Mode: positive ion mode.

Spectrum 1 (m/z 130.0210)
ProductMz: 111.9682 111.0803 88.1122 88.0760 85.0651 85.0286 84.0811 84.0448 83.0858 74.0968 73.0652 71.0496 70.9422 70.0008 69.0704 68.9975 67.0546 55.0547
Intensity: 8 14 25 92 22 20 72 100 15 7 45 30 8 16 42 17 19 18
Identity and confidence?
Losses from the precursor: C2H4O2 to 70.0008. By mass alone: 84.0448 C4H6NO+. Possible markers: 84.0448 (glutamate or glutamine fragment). Eluted at 2.4 min.

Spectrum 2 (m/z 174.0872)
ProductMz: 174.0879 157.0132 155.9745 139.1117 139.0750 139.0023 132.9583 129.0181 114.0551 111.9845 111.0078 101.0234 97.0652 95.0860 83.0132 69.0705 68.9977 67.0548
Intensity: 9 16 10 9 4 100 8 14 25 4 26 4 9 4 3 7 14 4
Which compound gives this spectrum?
By mass alone: 114.0551 C5H8NO2+, 97.0652 C6H9O+. Eluted at 3.5 min.

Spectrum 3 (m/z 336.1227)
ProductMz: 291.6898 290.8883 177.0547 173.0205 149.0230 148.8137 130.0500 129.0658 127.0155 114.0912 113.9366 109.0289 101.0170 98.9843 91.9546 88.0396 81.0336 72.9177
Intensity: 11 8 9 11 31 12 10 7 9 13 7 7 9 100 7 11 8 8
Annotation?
By mass alone: 130.0500 C5H8NO3+, 129.0658 C5H9N2O2+, 114.0912 C6H12NO+, 109.0289 C6H5O2+, 88.0396 C3H6NO2+, 81.0336 C5H5O+. Eluted at 2.9 min.

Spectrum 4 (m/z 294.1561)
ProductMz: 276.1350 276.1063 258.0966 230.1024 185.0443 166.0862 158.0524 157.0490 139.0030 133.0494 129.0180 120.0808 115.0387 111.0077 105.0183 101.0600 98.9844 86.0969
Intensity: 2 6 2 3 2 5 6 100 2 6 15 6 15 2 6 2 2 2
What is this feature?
By mass alone: 133.0494 C5H9O4+, 120.0808 C8H10N+, 115.0387 C5H7O3+, 105.0183 C3H5O4+. Eluted at 2.2 min.

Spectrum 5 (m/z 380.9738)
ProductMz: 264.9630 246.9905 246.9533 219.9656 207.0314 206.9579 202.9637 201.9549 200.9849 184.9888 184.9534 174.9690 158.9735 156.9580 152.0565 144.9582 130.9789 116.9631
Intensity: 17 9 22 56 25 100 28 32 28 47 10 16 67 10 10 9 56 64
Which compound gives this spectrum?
Reads as inorganic or metal-containing ion. Eluted at 2.0 min.

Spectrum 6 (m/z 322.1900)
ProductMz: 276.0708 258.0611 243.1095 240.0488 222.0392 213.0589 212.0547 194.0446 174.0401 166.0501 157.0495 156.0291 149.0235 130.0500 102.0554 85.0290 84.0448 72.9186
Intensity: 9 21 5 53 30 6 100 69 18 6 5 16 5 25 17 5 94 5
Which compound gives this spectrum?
By mass alone: 130.0500 C5H8NO3+, 102.0554 C4H8NO2+, 85.0290 C4H5O2+, 84.0448 C4H6NO+. Possible markers: 84.0448 (glutamate or glutamine fragment). Eluted at 3.6 min.

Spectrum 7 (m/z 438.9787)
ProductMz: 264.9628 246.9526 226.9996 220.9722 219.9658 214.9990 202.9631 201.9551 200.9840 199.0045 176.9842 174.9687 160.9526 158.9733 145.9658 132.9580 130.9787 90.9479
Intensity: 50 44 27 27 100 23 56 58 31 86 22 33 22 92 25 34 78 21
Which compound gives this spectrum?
Reads as inorganic or metal-containing ion. Eluted at 2.1 min.

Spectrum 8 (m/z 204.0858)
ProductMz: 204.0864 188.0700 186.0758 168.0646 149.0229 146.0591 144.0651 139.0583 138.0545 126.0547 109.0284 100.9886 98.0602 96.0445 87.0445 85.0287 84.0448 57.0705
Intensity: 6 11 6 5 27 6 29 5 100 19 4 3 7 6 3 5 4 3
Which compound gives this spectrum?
Likely N-acetylglucosamine, CC(=O)NC1C(O)OC(CO)C(O)C1O or a close isomer (C8H15NO6, [M+H-H2O]+). Class: Organooxygen compounds. Eluted at 2.4 min.
Possible structures for C8H15NO6 [M+H-H2O]+ (probability): N-acetylglucosamine, CC(=O)NC1C(O)OC(CO)C(O)C1O (0.28) | N-Acetyl-D-Mannosamine, CC(=O)NC(C=O)C(O)C(O)C(O)CO (0.05) | something else (0.67)
Assigned peaks: 85.0287 C4H5O2+ | 96.0445 C5H6NO+ | 98.0602 C5H8NO+ | 109.0284 C6H5O2+ (C2H9NO3 lost) | 126.0547 C6H8NO2+ (C2H6O3 lost) | 138.0545 C7H8NO2+ (CH6O3 lost) | 144.0651 C6H10NO3+ (C2H4O2 lost) | 168.0646 C8H10NO3+ (2 H2O lost) | 186.0758 C8H12NO4+ (H2O lost) | 204.0864 precursor

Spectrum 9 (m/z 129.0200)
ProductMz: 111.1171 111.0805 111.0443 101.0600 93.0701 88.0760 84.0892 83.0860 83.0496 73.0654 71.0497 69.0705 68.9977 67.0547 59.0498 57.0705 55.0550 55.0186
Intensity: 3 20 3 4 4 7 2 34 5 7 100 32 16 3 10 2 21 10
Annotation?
Composition C5H5O4+; not identified further. Much of the strong signal is not assigned to this ion. Eluted at 3.8 min.

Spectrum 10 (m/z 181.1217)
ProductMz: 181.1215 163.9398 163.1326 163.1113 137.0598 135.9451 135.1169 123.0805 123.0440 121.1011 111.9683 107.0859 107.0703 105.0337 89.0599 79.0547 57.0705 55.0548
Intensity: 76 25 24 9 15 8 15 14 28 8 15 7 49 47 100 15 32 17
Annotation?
Likely formula C11H16O2 ([M+H]+, ion C11H17O2+). Eluted at 2.6 min.
Possible structures for C11H16O2 [M+H]+ (probability): Dihydroactinidiolide, CC1(C)CCCC2(C)OC(=O)C=C12 (0.05) | CC1=C(C)C2(C)CC(=O)OC2(C)C1 (0.05) | something else (0.90)
Assigned peaks: 55.0548 C4H7+ | 57.0705 C4H9+ | 79.0547 C6H7+ | 107.0859 C8H11+ (C3H6O2 lost) | 121.1011 C9H13+ (C2H4O2 lost) | 123.0440 C7H7O2+ (C4H10 lost) | 123.0805 C8H11O+ (C3H6O lost) | 135.1169 C10H15+ (CH2O2 lost) | 137.0598 C8H9O2+ (C3H8 lost) | 163.1113 C11H15O+ (H2O lost) | 181.1215 precursor

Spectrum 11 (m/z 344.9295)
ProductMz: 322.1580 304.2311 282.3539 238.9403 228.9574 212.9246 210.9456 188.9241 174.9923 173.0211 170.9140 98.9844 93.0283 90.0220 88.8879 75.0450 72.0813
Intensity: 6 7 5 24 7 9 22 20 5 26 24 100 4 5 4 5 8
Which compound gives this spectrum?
Reads as inorganic or metal-containing ion. Eluted at 2.4 min.

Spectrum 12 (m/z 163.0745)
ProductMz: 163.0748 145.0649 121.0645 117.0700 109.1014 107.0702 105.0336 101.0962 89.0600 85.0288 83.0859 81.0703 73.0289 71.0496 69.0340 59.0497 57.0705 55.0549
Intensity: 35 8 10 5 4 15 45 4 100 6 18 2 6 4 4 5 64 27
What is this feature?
Composition C10H11O2+; not identified further. Eluted at 2.4 min.

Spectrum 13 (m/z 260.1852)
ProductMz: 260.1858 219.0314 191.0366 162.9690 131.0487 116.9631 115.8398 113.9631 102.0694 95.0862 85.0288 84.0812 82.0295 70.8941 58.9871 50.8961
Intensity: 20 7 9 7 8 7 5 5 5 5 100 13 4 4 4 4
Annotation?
Ion formula probably C13H26NO4+. Eluted at 5.1 min.
Assigned peaks: 82.0295 C4H4NO+ | 84.0812 C5H10N+ | 85.0288 C4H5O2+ | 95.0862 C7H11+ | 131.0487 C9H7O+ | 260.1858 precursor

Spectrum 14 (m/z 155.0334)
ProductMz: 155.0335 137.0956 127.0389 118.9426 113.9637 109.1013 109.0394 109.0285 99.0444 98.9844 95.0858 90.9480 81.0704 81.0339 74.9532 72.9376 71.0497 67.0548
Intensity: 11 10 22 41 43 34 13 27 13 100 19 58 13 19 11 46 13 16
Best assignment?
Composition C7H7O4+; not identified further. Much of the strong signal is not assigned to this ion. Eluted at 3.4 min.

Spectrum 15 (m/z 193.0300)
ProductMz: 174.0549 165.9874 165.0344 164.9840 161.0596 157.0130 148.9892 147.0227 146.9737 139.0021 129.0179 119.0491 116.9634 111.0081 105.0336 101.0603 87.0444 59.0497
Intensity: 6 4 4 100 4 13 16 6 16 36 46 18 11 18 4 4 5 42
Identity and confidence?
By mass alone: 59.0497 C3H7O+. Eluted at 5.5 min.

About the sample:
Listed for the study as a whole: Bacteria, Fungi
Mass spectrometer: Q Exactive Plus
Setting: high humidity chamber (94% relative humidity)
Material: building material coupon swab
Title: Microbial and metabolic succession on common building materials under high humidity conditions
Tags: metabolomics, built environment
Repository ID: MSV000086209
